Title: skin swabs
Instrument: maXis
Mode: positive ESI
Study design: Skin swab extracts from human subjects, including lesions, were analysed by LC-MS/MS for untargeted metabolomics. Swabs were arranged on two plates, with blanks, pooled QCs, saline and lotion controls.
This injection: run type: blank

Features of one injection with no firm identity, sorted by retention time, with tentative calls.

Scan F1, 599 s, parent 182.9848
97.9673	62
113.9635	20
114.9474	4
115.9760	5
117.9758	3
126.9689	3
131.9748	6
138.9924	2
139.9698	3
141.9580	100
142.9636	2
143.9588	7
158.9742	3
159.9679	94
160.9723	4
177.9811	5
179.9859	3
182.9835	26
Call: Likely inorganic or metal-containing ion. Confidence 0.80.

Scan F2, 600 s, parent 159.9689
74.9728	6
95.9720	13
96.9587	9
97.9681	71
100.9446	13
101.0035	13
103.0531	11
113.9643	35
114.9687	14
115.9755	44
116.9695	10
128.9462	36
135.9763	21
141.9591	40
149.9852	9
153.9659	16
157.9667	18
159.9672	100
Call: Likely inorganic or metal-containing ion. A better scan would help confirm this. Confidence 0.77.

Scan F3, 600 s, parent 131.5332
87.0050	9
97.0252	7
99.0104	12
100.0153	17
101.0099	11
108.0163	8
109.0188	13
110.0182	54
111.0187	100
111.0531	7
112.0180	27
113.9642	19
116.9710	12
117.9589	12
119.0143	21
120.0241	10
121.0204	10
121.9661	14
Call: Likely inorganic or metal-containing ion. A better scan would help confirm this. Confidence 0.74.

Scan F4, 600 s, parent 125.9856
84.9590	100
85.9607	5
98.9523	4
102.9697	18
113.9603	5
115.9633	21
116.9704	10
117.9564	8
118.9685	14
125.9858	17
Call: Likely inorganic or metal-containing ion. Confidence 0.80.
